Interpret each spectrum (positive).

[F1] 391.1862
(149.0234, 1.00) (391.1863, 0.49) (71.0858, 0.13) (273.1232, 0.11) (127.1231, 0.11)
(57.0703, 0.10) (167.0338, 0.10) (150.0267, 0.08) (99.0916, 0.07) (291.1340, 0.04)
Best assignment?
Tentative formulas, best first: C20H27N2O6+, score 0.74. The first would be C20H26N2O6 as [M+H]+. Under C20H27N2O6+: fragments: 273.1232 C15H17N2O3+, 167.0338 C8H7O4+, 149.0234 C8H5O3+, 127.1231 C7H15N2+, 99.0916 C5H11N2+, 71.0858 C5H11+, 57.0703 C4H9+. Eluted at 2.5 min.

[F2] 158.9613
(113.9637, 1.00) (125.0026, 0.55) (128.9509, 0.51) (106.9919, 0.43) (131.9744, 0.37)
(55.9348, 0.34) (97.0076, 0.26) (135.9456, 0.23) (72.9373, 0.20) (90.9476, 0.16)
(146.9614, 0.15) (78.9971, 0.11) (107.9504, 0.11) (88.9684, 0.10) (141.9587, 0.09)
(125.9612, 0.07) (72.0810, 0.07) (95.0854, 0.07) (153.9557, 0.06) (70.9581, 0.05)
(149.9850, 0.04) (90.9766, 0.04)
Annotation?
Likely inorganic or metal-containing ion. Estimated probability 0.80. Eluted at 2.6 min.

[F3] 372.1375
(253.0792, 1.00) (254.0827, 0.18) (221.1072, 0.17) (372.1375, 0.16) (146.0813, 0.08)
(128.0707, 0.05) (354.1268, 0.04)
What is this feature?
C19H22N3O3S+; most likely C19H21N3O3S as [M+H]+. No structure assigned. Estimated probability 0.87. Eluted at 2.6 min.
Peak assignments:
  m/z 372.1375 precursor
  m/z 253.0792 C15H13N2S+
  m/z 221.1072 C15H13N2+
  m/z 146.0813 C6H12NO3+
  m/z 128.0707 C6H10NO2+

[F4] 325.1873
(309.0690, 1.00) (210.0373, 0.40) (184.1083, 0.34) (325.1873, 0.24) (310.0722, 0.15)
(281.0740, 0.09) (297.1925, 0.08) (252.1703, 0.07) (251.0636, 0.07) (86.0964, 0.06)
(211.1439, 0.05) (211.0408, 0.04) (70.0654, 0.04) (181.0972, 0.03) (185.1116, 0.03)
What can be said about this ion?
Ion formula probably C15H25N4O4+. This scan alone may not settle the call. Some main peaks are unassigned, so the spectrum may be mixed. Eluted at 2.6 min.

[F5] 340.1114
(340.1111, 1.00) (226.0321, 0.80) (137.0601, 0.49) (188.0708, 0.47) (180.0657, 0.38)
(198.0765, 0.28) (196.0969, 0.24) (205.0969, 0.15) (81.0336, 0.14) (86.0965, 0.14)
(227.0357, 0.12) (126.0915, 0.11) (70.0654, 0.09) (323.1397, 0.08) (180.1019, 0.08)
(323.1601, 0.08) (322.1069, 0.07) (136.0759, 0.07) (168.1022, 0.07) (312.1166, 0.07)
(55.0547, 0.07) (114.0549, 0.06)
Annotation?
Low-mass fragments fit 137.0601 C8H9O2+, 136.0759 C8H10NO+, 126.0915 C7H12NO+, 114.0549 C5H8NO2+, 86.0965 C5H12N+, 81.0336 C5H5O+, 70.0654 C4H8N+, 55.0547 C4H7+. Commonly read as 86.0965 (leucine or isoleucine immonium), though other structures fit. Tentative formulas, best first: C18H18N3O2S+, score 0.49; C12H19N3NaO7+, score 0.16. Eluted at 2.6 min.

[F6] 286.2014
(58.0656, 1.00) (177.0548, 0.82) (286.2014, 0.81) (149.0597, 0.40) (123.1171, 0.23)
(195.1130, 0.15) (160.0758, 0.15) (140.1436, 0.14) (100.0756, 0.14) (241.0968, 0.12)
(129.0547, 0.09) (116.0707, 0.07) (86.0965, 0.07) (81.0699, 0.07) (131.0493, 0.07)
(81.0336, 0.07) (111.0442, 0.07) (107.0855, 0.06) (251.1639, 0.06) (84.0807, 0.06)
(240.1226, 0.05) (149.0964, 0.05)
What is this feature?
Ion formula probably C15H28NO4+. Estimated probability 0.76. Eluted at 2.6 min.
Peak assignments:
  m/z 286.2014 precursor
  m/z 251.1639 C15H23O3+ (H2O + NH3 lost)
  m/z 149.0964 C10H13O+
  m/z 149.0597 C9H9O2+
  m/z 140.1436 C9H18N+
  m/z 131.0493 C9H7O+
  m/z 129.0547 C6H9O3+
  m/z 123.1171 C9H15+
  m/z 116.0707 C5H10NO2+
  m/z 111.0442 C6H7O2+
  m/z 107.0855 C8H11+
  m/z 100.0756 C5H10NO+
  m/z 86.0965 C5H12N+
  m/z 84.0807 C5H10N+
  m/z 81.0699 C6H9+
  m/z 81.0336 C5H5O+
  m/z 58.0656 C3H8N+

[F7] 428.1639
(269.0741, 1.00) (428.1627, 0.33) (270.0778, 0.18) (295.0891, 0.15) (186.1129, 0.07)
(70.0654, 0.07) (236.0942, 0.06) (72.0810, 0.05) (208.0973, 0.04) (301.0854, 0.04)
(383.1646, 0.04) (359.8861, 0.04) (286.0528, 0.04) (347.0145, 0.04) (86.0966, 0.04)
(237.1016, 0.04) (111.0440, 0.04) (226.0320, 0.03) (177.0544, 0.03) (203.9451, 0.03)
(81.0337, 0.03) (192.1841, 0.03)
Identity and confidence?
Low-mass fragments fit 72.0810 C4H10N+, 70.0654 C4H8N+. Eluted at 2.7 min.

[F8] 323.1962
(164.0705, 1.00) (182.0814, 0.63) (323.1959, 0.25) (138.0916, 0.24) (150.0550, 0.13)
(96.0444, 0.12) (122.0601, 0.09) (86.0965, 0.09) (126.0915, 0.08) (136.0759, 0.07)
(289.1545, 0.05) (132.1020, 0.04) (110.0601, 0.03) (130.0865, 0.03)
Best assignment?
Tentative formulas, best first: C17H27N2O4+, score 0.76. Under C17H27N2O4+: fragments: 289.1545 C16H21N2O3+, 182.0814 C9H12NO3+, 164.0705 C9H10NO2+, 150.0550 C8H8NO2+, 138.0916 C8H12NO+, 136.0759 C8H10NO+, 126.0915 C7H12NO+, 122.0601 C7H8NO+, 96.0444 C5H6NO+, 86.0965 C5H12N+. Eluted at 2.7 min.

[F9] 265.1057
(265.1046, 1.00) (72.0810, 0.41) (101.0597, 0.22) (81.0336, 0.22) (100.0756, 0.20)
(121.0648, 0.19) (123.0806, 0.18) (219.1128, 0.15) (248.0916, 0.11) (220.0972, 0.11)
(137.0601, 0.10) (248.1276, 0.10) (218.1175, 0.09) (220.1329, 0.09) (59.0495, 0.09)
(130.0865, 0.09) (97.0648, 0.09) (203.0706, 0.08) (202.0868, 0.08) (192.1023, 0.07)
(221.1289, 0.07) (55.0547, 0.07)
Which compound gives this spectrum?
Low-mass fragments fit 137.0601 C8H9O2+, 130.0865 C6H12NO2+, 123.0806 C8H11O+, 121.0648 C8H9O+, 101.0597 C5H9O2+, 100.0756 C5H10NO+, 97.0648 C6H9O+, 81.0336 C5H5O+, 72.0810 C4H10N+, 59.0495 C3H7O+, 55.0547 C4H7+. Eluted at 2.7 min.

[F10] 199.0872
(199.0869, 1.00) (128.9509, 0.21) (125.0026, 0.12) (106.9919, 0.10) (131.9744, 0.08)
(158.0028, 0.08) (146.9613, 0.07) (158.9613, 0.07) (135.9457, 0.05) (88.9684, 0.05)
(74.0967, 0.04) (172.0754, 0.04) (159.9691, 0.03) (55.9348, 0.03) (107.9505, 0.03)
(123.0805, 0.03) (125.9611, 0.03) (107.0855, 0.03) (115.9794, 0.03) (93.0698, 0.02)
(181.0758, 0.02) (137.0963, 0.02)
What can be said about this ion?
Ion formula probably C12H11N2O+. The call may need more than this one scan. Eluted at 2.7 min.

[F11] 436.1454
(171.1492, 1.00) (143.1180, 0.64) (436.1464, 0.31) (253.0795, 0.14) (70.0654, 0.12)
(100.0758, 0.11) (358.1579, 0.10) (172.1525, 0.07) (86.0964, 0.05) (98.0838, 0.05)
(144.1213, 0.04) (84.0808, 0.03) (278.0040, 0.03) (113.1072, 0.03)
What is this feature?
C21H27ClN3O3S+; most likely C21H26ClN3O3S as [M+H]+. No structure assigned. Likely class: Benzothiazines. Estimated probability 0.83. Eluted at 2.7 min.
Possible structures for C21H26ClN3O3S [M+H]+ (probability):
  OCCN1CCN(CCCN2c3cc(Cl)ccc3Sc3cc(O)c(O)cc32)CC1: 15%
  OCCN1CCN(CCCN2c3ccc(O)cc3Sc3ccc(Cl)c(O)c32)CC1 (in silico): 8%
  O=S1c2ccc(Cl)cc2N(CCCN2CCN(CCO)CC2)c2ccc(O)cc21 (in silico): 6%
  not listed: 71%
Peak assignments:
  m/z 436.1464 precursor
  m/z 253.0795 C15H13N2S+
  m/z 171.1492 C9H19N2O+
  m/z 143.1180 C7H15N2O+
  m/z 100.0758 C5H10NO+
  m/z 86.0964 C5H12N+
  m/z 70.0654 C4H8N+

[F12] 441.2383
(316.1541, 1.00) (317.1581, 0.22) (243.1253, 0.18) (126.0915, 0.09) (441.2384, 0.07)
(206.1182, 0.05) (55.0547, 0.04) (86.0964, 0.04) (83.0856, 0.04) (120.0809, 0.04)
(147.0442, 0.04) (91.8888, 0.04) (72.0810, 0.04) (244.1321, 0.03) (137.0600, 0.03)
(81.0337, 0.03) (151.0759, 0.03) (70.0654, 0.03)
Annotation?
Tentative formulas, best first: C25H33N2O5+, score 0.61. The first would be C25H32N2O5 as [M+H]+. Under C25H33N2O5+: peaks explained: 316.1541 C18H22NO4+, 206.1182 C12H16NO2+, 126.0915 C7H12NO+. Eluted at 2.7 min.

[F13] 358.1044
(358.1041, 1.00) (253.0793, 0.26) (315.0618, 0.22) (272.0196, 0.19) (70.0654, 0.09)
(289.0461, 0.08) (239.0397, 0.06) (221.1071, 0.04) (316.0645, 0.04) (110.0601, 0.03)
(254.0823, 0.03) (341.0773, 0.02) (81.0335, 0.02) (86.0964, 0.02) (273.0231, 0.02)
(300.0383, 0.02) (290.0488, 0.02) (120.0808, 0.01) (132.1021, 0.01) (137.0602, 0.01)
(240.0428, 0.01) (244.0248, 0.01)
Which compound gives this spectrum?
Tentative formulas, best first: C18H20N3OS2+, score 0.54. The first would be C18H19N3OS2 as [M+H]+. Under C18H20N3OS2+: peaks explained: 341.0773 C18H17N2OS2+, 315.0618 C16H15N2OS2+, 289.0461 C14H13N2OS2+, 272.0196 C14H10NOS2+, 253.0793 C15H13N2S+, 244.0248 C13H10NS2+, 221.1071 C15H13N2+, 120.0808 C8H10N+, 110.0601 C6H8NO+, 86.0964 C5H12N+, 81.0335 C5H5O+, 70.0654 C4H8N+. Eluted at 2.7 min.

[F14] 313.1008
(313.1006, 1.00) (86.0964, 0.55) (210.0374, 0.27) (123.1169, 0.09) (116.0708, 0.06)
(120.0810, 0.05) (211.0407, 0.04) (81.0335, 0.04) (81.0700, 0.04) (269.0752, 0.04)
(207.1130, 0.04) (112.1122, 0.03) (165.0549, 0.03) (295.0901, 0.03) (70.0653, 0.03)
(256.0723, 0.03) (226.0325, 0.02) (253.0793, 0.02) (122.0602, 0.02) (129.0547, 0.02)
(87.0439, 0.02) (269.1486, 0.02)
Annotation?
Low-mass fragments fit 120.0810 C8H10N+, 116.0708 C5H10NO2+, 112.1122 C7H14N+, 86.0964 C5H12N+, 81.0700 C6H9+, 81.0335 C5H5O+. Commonly read as 86.0964 (leucine or isoleucine immonium), though other structures fit. Tentative formulas, best first: C17H17N2O2S+, score 0.17. Eluted at 2.7 min.

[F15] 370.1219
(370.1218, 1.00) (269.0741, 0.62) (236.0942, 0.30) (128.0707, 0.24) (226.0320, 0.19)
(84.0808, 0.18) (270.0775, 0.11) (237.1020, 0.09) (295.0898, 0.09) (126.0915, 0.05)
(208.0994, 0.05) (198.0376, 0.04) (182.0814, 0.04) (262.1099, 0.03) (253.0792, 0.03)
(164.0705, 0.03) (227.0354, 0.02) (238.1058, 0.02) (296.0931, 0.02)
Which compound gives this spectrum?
C19H20N3O3S+; most likely C19H19N3O3S as [M+H]+. No structure assigned. This scan alone may not settle the call. Estimated probability 0.88. Eluted at 2.7 min.
Possible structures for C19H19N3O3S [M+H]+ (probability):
  O=C(O)CN1CCN(C2=Nc3ccc(O)cc3Sc3ccccc32)CC1 (in silico): 16%
  not listed: 84%
Peak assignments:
  m/z 370.1218 precursor
  m/z 295.0898 C17H15N2OS+ (C2H5NO2 lost)
  m/z 269.0741 C15H13N2OS+
  m/z 253.0792 C15H13N2S+
  m/z 237.1020 C15H13N2O+
  m/z 236.0942 C15H12N2O+•
  m/z 226.0320 C13H8NOS+
  m/z 198.0376 C12H8NS+
  m/z 182.0814 C9H12NO3+
  m/z 164.0705 C9H10NO2+
  m/z 128.0707 C6H10NO2+
  m/z 126.0915 C7H12NO+
  m/z 84.0808 C5H10N+

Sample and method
Organism: Homo sapiens
Mass spectrometer: Q Exactive
Preparation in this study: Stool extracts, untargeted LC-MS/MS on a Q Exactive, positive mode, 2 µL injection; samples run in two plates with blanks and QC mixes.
Method: positive mode, Q Exactive
Clinical group: schizophrenia
Material: stool
Title: Schizophrenia and aging study
